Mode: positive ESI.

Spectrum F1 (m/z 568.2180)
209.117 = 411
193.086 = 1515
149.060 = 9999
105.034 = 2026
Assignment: Likely formula C30H30O10 ([M+NH4]+, ion C30H34NO10+). (p = 0.78). Observed at 6.0 min.
Peaks: 105.034 C7H5O+; 149.060 C9H9O2+; 193.086 C11H13O3+; 209.117 C12H17O3+
Candidates for C30H30O10 [M+NH4]+, with the chance of each: O=C(OCCOCCOC(=O)c1ccccc1C(=O)OCCOCCOC(=O)c1ccccc1)c1ccccc1 (in silico), p=0.15; something else, p=0.85

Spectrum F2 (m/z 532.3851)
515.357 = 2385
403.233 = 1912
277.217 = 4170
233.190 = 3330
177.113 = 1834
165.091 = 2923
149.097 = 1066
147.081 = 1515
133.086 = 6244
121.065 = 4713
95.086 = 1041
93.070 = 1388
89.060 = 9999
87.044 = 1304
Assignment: Likely CC(C)(C)CC(C)(C)c1ccc(OCCOCCOCCOCCOCCOCCOCCO)cc1 (C28H50O8, [M+NH4]+). (p = 0.71). Observed at 6.0 min.
Peaks: 87.044 C4H7O2+; 93.070 C7H9+; 95.086 C7H11+; 121.065 C8H9O+; 147.081 C10H11O+; 149.097 C10H13O+; 165.091 C10H13O2+; 233.190 C16H25O+ from *CCOc1ccc(C(C)(C)CC(C)(C)C)cc1; 277.217 C18H29O2+ from *CCOCCOc1ccc(C(C)(C)CC(C)(C)C)cc1; 403.233 C20H35O8+ from *c1ccc(OCCOCCOCCOCCOCCOCCOCCO)cc1; 515.357 C28H51O8+ (NH3 lost)
Candidates for C28H50O8 [M+NH4]+, with the chance of each: CC(C)(C)CC(C)(C)c1ccc(OCCOCCOCCOCCOCCOCCOCCO)cc1, p=0.71; something else, p=0.29

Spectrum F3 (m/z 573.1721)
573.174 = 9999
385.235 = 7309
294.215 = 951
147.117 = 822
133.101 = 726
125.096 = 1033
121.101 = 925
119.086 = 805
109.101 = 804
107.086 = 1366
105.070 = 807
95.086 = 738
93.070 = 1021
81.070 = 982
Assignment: Likely formula C30H30O10 ([M+Na]+, ion C30H30NaO10+). Another ion of the same compound would help confirm this. (p = 0.71). Observed at 6.0 min.
Peaks: 81.070 C6H9+; 93.070 C7H9+; 95.086 C7H11+; 105.070 C8H9+; 107.086 C8H11+; 109.101 C8H13+; 119.086 C9H11+; 133.101 C10H13+; 147.117 C11H15+; 573.174 C30H30NaO10+ (precursor)

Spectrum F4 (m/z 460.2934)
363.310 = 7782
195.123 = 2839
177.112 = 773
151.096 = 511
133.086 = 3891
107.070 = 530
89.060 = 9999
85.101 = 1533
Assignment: [M+NH4]+ of C20H42O8S; probably CCCCCCCCCCCCOCCOCCOCCOCCOS(=O)(=O)O or a near isomer. (p = 0.75). Observed at 6.0 min.
Peaks: 85.101 C6H13+; 89.060 C4H9O2+; 107.070 C4H11O3+; 133.086 C6H13O3+; 151.096 C6H15O4+; 177.112 C8H17O4+; 195.123 C8H19O5+; 363.310 C20H43O5+ (H3NO3S lost)
Candidates for C20H42O8S [M+NH4]+, with the chance of each: CCCCCCCCCCCCOCCOCCOCCOCCOS(=O)(=O)O, p=0.75; something else, p=0.25

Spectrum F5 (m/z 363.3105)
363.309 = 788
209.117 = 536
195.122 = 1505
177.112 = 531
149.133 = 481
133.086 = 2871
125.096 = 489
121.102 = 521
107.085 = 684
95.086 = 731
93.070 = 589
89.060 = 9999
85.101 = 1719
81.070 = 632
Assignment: [M+H]+ of C20H42O5; a weak lead is 3,6,9,12-Tetraoxatetracosan-1-ol, CCCCCCCCCCCCOCCOCCOCCOCCO or something close to it. (p = 0.57). Observed at 6.0 min.
Peaks: 81.070 C6H9+; 85.101 C6H13+; 93.070 C7H9+; 95.086 C7H11+; 107.085 C8H11+; 149.133 C11H17+; 195.122 C8H19O5+; 363.309 C20H43O5+ (precursor)
Candidates for C20H42O5 [M+H]+, with the chance of each: 3,6,9,12-Tetraoxatetracosan-1-ol, CCCCCCCCCCCCOCCOCCOCCOCCO, p=0.30; 2-[2-[2-[2-(3-methylundecoxy)ethoxy]ethoxy]ethoxy]ethanol, CCCCCCCCC(C)CCOCCOCCOCCOCCO, p=0.03; something else, p=0.67

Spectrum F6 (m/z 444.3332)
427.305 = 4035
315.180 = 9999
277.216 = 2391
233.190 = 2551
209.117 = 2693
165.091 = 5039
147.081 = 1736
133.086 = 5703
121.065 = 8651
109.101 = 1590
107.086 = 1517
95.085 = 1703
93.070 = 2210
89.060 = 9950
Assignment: [M+NH4]+ of C24H42O6; a weak lead is CC(C)(C)CC(C)(C)c1ccc(OCCOCCOCCOCCOCCO)cc1 or something close to it. (p = 0.52). Observed at 6.0 min.
Peaks: 93.070 C7H9+; 95.085 C7H11+; 107.086 C8H11+; 109.101 C8H13+; 121.065 C8H9O+; 147.081 C10H11O+; 165.091 C10H13O2+; 209.117 C12H17O3+; 233.190 C16H25O+; 315.180 C16H27O6+; 427.305 C24H43O6+ (NH3 lost)
Candidates for C24H42O6 [M+NH4]+, with the chance of each: CC(C)(C)CC(C)(C)c1ccc(OCCOCCOCCOCCOCCO)cc1, p=0.35; something else, p=0.65

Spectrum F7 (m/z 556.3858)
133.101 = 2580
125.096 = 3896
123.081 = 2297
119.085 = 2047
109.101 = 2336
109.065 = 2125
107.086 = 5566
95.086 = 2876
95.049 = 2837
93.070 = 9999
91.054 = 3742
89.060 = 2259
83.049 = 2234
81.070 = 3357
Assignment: Tentative composition C30H54NO8+. Another ion of the same compound would help confirm this. (p = 0.71). Observed at 6.1 min.
Peaks: 81.070 C6H9+; 83.049 C5H7O+; 91.054 C7H7+; 93.070 C7H9+; 95.049 C6H7O+; 95.086 C7H11+; 107.086 C8H11+; 109.065 C7H9O+; 109.101 C8H13+; 119.085 C9H11+; 133.101 C10H13+

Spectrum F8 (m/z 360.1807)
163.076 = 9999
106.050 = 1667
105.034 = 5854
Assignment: [M+NH4]+ of C20H22O5; best candidate, uncertain: Di(propylene glycol) dibenzoate, CC(COCC(C)OC(=O)c1ccccc1)OC(=O)c1ccccc1. (p = 0.51). Observed at 6.1 min.
Peaks: 105.034 C7H5O+; 163.076 C10H11O2+
Candidates for C20H22O5 [M+NH4]+, with the chance of each: Di(propylene glycol) dibenzoate, CC(COCC(C)OC(=O)c1ccccc1)OC(=O)c1ccccc1, p=0.51; 2-(2-benzoyloxypropoxy)propyl benzoate, CC(COC(=O)c1ccccc1)OCC(C)OC(=O)c1ccccc1, p=0.20; 2-(1-benzoyloxypropan-2-yloxy)propyl benzoate, CC(COC(=O)c1ccccc1)OC(C)COC(=O)c1ccccc1, p=0.11; 3-(3-benzoyloxypropoxy)propyl benzoate, O=C(OCCCOCCCOC(=O)c1ccccc1)c1ccccc1, p=0.05; something else, p=0.13

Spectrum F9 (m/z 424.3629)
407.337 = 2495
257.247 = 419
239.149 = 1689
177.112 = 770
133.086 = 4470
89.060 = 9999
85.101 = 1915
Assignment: [M+NH4]+ of C22H46O6; probably Laureth-5, CCCCCCCCCCCCOCCOCCOCCOCCOCCO or a near isomer. Likely class: Organooxygen compounds. (p = 0.82). Observed at 6.1 min.
Peaks: 85.101 C6H13+; 239.149 C10H23O6+; 407.337 C22H47O6+ (NH3 lost)
Candidates for C22H46O6 [M+NH4]+, with the chance of each: Laureth-5, CCCCCCCCCCCCOCCOCCOCCOCCOCCO, p=0.82; something else, p=0.18

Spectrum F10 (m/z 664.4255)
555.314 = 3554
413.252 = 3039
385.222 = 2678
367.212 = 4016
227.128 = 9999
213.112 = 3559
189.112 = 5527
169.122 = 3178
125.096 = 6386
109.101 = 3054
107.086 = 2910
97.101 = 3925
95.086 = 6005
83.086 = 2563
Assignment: Small ions: 169.122 C10H17O2+, 109.101 C8H13+, 107.086 C8H11+, 97.101 C7H13+, 95.086 C7H11+, 83.086 C6H11+. Formula: undetermined. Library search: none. Observed at 6.1 min.

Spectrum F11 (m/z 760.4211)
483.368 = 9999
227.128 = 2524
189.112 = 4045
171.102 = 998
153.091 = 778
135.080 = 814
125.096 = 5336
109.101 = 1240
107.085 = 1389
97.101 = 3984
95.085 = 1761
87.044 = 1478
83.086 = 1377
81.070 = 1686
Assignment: Tentative composition C34H67NO15P+. Another ion of the same compound would help confirm this. (p = 0.57). Observed at 6.2 min.
Peaks: 81.070 C6H9+; 83.086 C6H11+; 87.044 C4H7O2+; 95.085 C7H11+; 97.101 C7H13+; 107.085 C8H11+; 109.101 C8H13+; 153.091 C9H13O2+; 171.102 C9H15O3+; 189.112 C9H17O4+; 227.128 C12H19O4+; 483.368 C28H51O6+

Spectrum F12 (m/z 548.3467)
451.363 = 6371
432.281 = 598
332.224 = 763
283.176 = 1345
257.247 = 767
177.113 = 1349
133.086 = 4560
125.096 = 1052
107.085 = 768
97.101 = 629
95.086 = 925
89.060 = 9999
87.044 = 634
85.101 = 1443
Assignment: [M+NH4]+ of C24H50O10S; a weak lead is CCCCCCCCCCCCOCCOCCOCCOCCOCCOCCOS(=O)(=O)O or something close to it. (p = 0.65). Observed at 6.2 min.
Peaks: 85.101 C6H13+; 87.044 C4H7O2+; 89.060 C4H9O2+; 95.086 C7H11+; 97.101 C7H13+; 107.085 C8H11+; 133.086 C6H13O3+; 177.113 C8H17O4+; 257.247 C16H33O2+; 283.176 C12H27O7+; 451.363 C24H51O7+ (H3NO3S lost)
Candidates for C24H50O10S [M+NH4]+, with the chance of each: CCCCCCCCCCCCOCCOCCOCCOCCOCCOCCOS(=O)(=O)O, p=0.65; something else, p=0.35

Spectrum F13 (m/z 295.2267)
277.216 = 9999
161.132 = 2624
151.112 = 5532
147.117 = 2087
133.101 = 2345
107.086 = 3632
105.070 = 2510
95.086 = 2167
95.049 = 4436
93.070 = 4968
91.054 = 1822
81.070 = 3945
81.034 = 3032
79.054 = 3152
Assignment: Likely formula C18H30O3 ([M+H]+, ion C18H31O3+). (p = 0.97). Observed at 6.2 min.
Peaks: 79.054 C6H7+; 81.034 C5H5O+; 81.070 C6H9+; 91.054 C7H7+; 93.070 C7H9+; 95.049 C6H7O+; 95.086 C7H11+; 105.070 C8H9+; 107.086 C8H11+; 133.101 C10H13+; 147.117 C11H15+; 151.112 C10H15O+; 161.132 C12H17+; 277.216 C18H29O2+ (H2O lost)

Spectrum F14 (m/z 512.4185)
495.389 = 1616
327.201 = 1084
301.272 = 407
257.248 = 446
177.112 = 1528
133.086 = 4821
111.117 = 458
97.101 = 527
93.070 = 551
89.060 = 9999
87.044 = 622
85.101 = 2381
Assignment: [M+NH4]+ of C26H54O8; a weak lead is Dodecylheptaglycol, CCCCCCCCCCCCOCCOCCOCCOCCOCCOCCOCCO or something close to it. Likely class: Organooxygen compounds. (p = 0.69). Observed at 6.2 min.
Peaks: 85.101 C6H13+; 87.044 C4H7O2+; 89.060 C4H9O2+; 93.070 C7H9+; 97.101 C7H13+; 111.117 C8H15+; 133.086 C6H13O3+; 177.112 C8H17O4+; 257.248 C16H33O2+; 327.201 C14H31O8+; 495.389 C26H55O8+ (NH3 lost)
Candidates for C26H54O8 [M+NH4]+, with the chance of each: Dodecylheptaglycol, CCCCCCCCCCCCOCCOCCOCCOCCOCCOCCOCCO, p=0.69; something else, p=0.31

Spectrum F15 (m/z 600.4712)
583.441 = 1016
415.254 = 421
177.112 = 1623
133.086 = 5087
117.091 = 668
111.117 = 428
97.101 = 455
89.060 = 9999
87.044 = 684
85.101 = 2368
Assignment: Small ions: 133.086 C6H13O3+, 117.091 C6H13O2+, 89.060 C4H9O2+, 87.044 C4H7O2+, 85.101 C6H13+. Formula: undetermined. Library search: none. Observed at 6.2 min.

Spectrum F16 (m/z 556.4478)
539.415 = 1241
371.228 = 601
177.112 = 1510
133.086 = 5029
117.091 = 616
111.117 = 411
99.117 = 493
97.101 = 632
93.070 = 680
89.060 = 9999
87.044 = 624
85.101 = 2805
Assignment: Small ions: 133.086 C6H13O3+, 117.091 C6H13O2+, 97.101 C7H13+, 93.070 C7H9+, 89.060 C4H9O2+, 87.044 C4H7O2+, 85.101 C6H13+. Formula: undetermined. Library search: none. Observed at 6.2 min.

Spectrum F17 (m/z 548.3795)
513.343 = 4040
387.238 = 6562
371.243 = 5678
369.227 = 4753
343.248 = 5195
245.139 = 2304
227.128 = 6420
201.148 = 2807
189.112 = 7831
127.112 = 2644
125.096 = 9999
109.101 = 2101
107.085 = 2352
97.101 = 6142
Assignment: Tentative composition C28H54NO9+. Observed at 6.3 min.
Peaks: 97.101 C7H13+; 107.085 C8H11+; 109.101 C8H13+; 127.112 C8H15O+; 189.112 C9H17O4+; 201.148 C11H21O3+; 227.128 C12H19O4+; 245.139 C12H21O5+; 343.248 C19H35O5+; 371.243 C20H35O6+; 387.238 C20H35O7+; 513.343 C28H49O8+ (H2O + NH3 lost)

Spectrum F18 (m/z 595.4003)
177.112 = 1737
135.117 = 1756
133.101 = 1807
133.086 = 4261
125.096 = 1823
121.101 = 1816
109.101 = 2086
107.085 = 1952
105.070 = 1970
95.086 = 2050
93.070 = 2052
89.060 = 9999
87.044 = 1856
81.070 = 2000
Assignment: Tentative composition C37H55O6+. Another ion of the same compound would help confirm this. (p = 0.58). Observed at 6.3 min.
Peaks: 81.070 C6H9+; 87.044 C4H7O2+; 93.070 C7H9+; 95.086 C7H11+; 105.070 C8H9+; 107.085 C8H11+; 109.101 C8H13+; 133.101 C10H13+; 135.117 C10H15+

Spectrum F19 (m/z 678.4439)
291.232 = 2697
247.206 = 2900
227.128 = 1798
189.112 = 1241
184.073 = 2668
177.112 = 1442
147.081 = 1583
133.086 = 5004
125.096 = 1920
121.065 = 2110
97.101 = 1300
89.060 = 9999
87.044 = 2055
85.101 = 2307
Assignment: Small ions: 133.086 C6H13O3+, 121.065 C8H9O+, 97.101 C7H13+, 89.060 C4H9O2+, 87.044 C4H7O2+, 85.101 C6H13+. Formula: undetermined. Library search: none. Observed at 6.3 min.

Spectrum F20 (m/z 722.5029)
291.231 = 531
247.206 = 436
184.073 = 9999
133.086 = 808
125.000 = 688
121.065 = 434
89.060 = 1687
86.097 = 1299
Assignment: Small ions: 133.086 C6H13O3+, 89.060 C4H9O2+, 86.097 C5H12N+. Formula: undetermined. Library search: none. Observed at 6.3 min.

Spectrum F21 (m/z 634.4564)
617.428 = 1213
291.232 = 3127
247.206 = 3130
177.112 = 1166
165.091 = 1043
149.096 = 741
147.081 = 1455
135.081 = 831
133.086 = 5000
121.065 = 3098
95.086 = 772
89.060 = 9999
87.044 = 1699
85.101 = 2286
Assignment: Precursor loses NH3 to 617.428. Small ions: 165.091 C10H13O2+, 149.096 C10H13O+, 133.086 C6H13O3+, 121.065 C8H9O+, 95.086 C7H11+, 89.060 C4H9O2+, 87.044 C4H7O2+, 85.101 C6H13+. Formula: undetermined. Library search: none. Observed at 6.4 min.

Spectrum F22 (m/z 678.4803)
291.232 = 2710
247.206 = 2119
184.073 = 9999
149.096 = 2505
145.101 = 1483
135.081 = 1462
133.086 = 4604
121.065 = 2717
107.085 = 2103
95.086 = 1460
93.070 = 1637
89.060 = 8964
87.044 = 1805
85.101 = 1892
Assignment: Small ions: 149.096 C10H13O+, 145.101 C11H13+, 133.086 C6H13O3+, 121.065 C8H9O+, 107.085 C8H11+, 95.086 C7H11+, 93.070 C7H9+, 89.060 C4H9O2+, 87.044 C4H7O2+, 85.101 C6H13+. Formula: undetermined. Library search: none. Observed at 6.4 min.

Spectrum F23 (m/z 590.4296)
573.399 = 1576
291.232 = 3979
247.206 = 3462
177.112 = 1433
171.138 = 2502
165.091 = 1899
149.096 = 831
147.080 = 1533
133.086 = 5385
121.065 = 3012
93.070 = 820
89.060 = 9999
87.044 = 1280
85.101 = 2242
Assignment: [M+NH4]+ of C31H56O9; a weak lead is CCCCCCCCCc1ccc(OCCOCCOCCOCCOCCOCCOCCOCCO)cc1 or something close to it. (p = 0.52). Observed at 6.4 min.
Peaks: 85.101 C6H13+; 87.044 C4H7O2+; 93.070 C7H9+; 121.065 C8H9O+; 147.080 C10H11O+; 149.096 C10H13O+; 165.091 C10H13O2+; 171.138 C10H19O2+; 247.206 C17H27O+; 291.232 C19H31O2+; 573.399 C31H57O9+ (NH3 lost)
Candidates for C31H56O9 [M+NH4]+, with the chance of each: CCCCCCCCCc1ccc(OCCOCCOCCOCCOCCOCCOCCOCCO)cc1, p=0.30; CCCCCCC(C)(C)c1ccc(OCCOCCOCCOCCOCCOCCOCCOCCO)cc1, p=0.20; something else, p=0.50

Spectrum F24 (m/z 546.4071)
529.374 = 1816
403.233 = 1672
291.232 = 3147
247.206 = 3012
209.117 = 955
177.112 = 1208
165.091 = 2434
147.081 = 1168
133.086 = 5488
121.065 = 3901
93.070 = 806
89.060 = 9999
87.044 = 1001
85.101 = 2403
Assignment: Small ions: 133.086 C6H13O3+, 121.065 C8H9O+, 93.070 C7H9+, 89.060 C4H9O2+, 87.044 C4H7O2+, 85.101 C6H13+. Formula: undetermined. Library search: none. Observed at 6.4 min.

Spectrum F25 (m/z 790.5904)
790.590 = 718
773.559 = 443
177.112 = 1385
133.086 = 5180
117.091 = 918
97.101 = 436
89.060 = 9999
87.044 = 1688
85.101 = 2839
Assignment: Likely formula C39H80O14 ([M+NH4]+, ion C39H84NO14+). (p = 0.84). Observed at 6.4 min.
Peaks: 85.101 C6H13+; 87.044 C4H7O2+; 89.060 C4H9O2+; 97.101 C7H13+; 117.091 C6H13O2+; 133.086 C6H13O3+; 177.112 C8H17O4+; 773.559 C39H81O14+ (NH3 lost); 790.590 C39H84NO14+ (precursor)
Candidates for C39H80O14 [M+NH4]+, with the chance of each: CCCCCCCCCCCCCOCCOCCOCCOCCOCCOCCOCCOCCOCCOCCOCCOCCOCCO, p=0.45; CC(C)CCCCCCCCCCOCCOCCOCCOCCOCCOCCOCCOCCOCCOCCOCCOCCOCCO, p=0.05; something else, p=0.50

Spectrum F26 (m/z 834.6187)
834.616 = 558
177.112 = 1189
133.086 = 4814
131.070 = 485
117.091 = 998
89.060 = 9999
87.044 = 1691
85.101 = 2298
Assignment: [M+NH4]+ of C41H84O15; a weak lead is CCCCCCCCCCCCCOCCOCCOCCOCCOCCOCCOCCOCCOCCOCCOCCOCCOCCOCCO or something close to it. (p = 0.51). Observed at 6.4 min.
Peaks: 85.101 C6H13+; 87.044 C4H7O2+; 89.060 C4H9O2+; 117.091 C6H13O2+; 131.070 C6H11O3+; 133.086 C6H13O3+; 177.112 C8H17O4+; 834.616 C41H88NO15+ (precursor)
Candidates for C41H84O15 [M+NH4]+, with the chance of each: CCCCCCCCCCCCCOCCOCCOCCOCCOCCOCCOCCOCCOCCOCCOCCOCCOCCOCCO, p=0.37; CC(C)CCCCCCCCCCOCCOCCOCCOCCOCCOCCOCCOCCOCCOCCOCCOCCOCCOCCO, p=0.05; something else, p=0.58

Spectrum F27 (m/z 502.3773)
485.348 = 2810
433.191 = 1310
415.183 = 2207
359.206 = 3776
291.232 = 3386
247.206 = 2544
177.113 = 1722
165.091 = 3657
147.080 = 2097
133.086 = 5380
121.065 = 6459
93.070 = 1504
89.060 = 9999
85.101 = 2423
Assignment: Small ions: 133.086 C6H13O3+, 121.065 C8H9O+, 93.070 C7H9+, 89.060 C4H9O2+, 85.101 C6H13+. Formula: undetermined. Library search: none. Observed at 6.4 min.

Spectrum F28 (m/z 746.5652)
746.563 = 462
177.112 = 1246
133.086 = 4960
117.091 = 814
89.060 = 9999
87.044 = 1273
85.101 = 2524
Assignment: [M+NH4]+ of C37H76O13; a weak lead is CCCCCCCCCCCCCOCCOCCOCCOCCOCCOCCOCCOCCOCCOCCOCCOCCO or something close to it. (p = 0.51). Observed at 6.4 min.
Peaks: 85.101 C6H13+; 87.044 C4H7O2+; 89.060 C4H9O2+; 117.091 C6H13O2+; 133.086 C6H13O3+; 177.112 C8H17O4+; 746.563 C37H80NO13+ (precursor)
Candidates for C37H76O13 [M+NH4]+, with the chance of each: CCCCCCCCCCCCCOCCOCCOCCOCCOCCOCCOCCOCCOCCOCCOCCOCCO, p=0.37; CC(C)CCCCCCCCCCOCCOCCOCCOCCOCCOCCOCCOCCOCCOCCOCCOCCO, p=0.04; something else, p=0.59

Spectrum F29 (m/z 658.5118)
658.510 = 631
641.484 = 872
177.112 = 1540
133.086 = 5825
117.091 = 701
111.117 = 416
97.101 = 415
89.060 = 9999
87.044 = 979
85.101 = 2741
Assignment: [M+NH4]+ of C33H68O11; a weak lead is C13-Alcohol-10-ethoxylate, CCCCCCCCCCCCCOCCOCCOCCOCCOCCOCCOCCOCCOCCOCCO or something close to it. Likely class: Organooxygen compounds. (p = 0.52). Observed at 6.5 min.
Peaks: 85.101 C6H13+; 87.044 C4H7O2+; 89.060 C4H9O2+; 97.101 C7H13+; 111.117 C8H15+; 117.091 C6H13O2+; 133.086 C6H13O3+; 177.112 C8H17O4+; 641.484 C33H69O11+ (NH3 lost); 658.510 C33H72NO11+ (precursor)
Candidates for C33H68O11 [M+NH4]+, with the chance of each: C13-Alcohol-10-ethoxylate, CCCCCCCCCCCCCOCCOCCOCCOCCOCCOCCOCCOCCOCCOCCO, p=0.41; CC(C)CCCCCCCCCCOCCOCCOCCOCCOCCOCCOCCOCCOCCOCCO, p=0.05; something else, p=0.54

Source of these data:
Organism listed for the study: Homo sapiens
Acquired on: Q Exactive
Study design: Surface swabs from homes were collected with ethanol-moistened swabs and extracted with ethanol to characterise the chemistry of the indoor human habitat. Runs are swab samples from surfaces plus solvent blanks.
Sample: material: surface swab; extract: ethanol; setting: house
Study: Homechem LCMS data
Tags: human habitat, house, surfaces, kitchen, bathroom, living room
